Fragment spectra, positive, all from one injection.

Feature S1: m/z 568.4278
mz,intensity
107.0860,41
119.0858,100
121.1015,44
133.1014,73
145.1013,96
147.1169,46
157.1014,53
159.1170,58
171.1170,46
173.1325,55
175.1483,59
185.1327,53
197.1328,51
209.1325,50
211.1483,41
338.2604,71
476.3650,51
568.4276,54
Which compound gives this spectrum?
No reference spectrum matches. Ranked ion formulas (unconfirmed): C36H59NO2P+, score 0.15. By mass alone: 173.1325 C13H17+, 171.1170 C13H15+, 159.1170 C12H15+, 157.1014 C12H13+, 147.1169 C11H15+, 145.1013 C11H13+, 133.1014 C10H13+, 121.1015 C9H13+, 119.0858 C9H11+, 107.0860 C8H11+. Retention 480 s.

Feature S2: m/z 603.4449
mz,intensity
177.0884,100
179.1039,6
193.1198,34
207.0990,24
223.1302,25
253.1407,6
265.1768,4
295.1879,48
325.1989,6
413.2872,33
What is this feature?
Ion formula probably C31H64NaO9+. Another ion of the same compound would help confirm this. Retention 478 s.
Assigned peaks: m/z 413.2872 C21H42NaO6+

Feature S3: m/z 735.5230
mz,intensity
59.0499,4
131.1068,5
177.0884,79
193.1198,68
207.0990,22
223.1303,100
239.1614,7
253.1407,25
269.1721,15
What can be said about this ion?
Ion formula probably C37H76NaO12+. Another ion of the same compound would help confirm this. Retention 478 s.
Assigned peaks: m/z 59.0499 C3H7O+ | m/z 131.1068 C7H15O2+

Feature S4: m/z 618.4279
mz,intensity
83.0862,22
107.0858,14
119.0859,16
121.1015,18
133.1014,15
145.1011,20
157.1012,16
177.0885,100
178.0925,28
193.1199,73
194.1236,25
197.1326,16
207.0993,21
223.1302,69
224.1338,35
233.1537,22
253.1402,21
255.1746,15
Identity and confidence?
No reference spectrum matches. No confident formula. By mass alone: 157.1012 C12H13+, 145.1011 C11H13+, 133.1014 C10H13+, 121.1015 C9H13+, 119.0859 C9H11+, 107.0858 C8H11+, 83.0862 C6H11+. Retention 478 s.

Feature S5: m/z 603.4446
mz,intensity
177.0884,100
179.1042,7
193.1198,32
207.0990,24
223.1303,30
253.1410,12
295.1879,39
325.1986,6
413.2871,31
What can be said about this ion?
Ion formula probably C31H64NaO9+. Another ion of the same compound would help confirm this. Retention 479 s.
Assigned peaks: m/z 413.2871 C21H42NaO6+

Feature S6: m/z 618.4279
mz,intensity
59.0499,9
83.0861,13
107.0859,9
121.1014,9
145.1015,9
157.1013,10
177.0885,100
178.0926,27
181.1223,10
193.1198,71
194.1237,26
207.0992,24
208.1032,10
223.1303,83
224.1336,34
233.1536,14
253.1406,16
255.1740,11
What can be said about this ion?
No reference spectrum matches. No confident formula. By mass alone: 157.1013 C12H13+, 145.1015 C11H13+, 121.1014 C9H13+, 107.0859 C8H11+, 83.0861 C6H11+. Retention 479 s.

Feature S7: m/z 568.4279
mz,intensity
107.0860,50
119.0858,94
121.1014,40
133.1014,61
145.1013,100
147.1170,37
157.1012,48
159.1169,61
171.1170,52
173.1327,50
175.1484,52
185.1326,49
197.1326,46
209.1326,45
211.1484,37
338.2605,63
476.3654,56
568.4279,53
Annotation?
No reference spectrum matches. Ranked ion formulas (unconfirmed): C36H59NO2P+, score 0.19. By mass alone: 173.1327 C13H17+, 171.1170 C13H15+, 159.1169 C12H15+, 157.1012 C12H13+, 147.1170 C11H15+, 145.1013 C11H13+, 133.1014 C10H13+, 121.1014 C9H13+, 119.0858 C9H11+, 107.0860 C8H11+. Retention 479 s.

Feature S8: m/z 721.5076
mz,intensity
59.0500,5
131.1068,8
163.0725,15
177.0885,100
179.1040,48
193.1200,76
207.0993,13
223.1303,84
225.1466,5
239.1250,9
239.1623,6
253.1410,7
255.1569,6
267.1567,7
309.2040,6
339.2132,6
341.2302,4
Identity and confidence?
Ion C36H74NaO12+, likely [M+Na]+ of C36H74O12; structure open. Another ion of the same compound would help confirm this. Retention 479 s.
Assigned peaks: m/z 59.0500 C3H7O+ | m/z 131.1068 C7H15O2+ | m/z 225.1466 C11H22NaO3+ | m/z 239.1623 C12H24NaO3+ | m/z 255.1569 C12H24NaO4+ | m/z 341.2302 C17H34NaO5+

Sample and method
Organism or sample type: Liatris spicata
MS platform: Orbitrap Fusion
Material: leaf
Setting: botanical garden, adult live plants
Project: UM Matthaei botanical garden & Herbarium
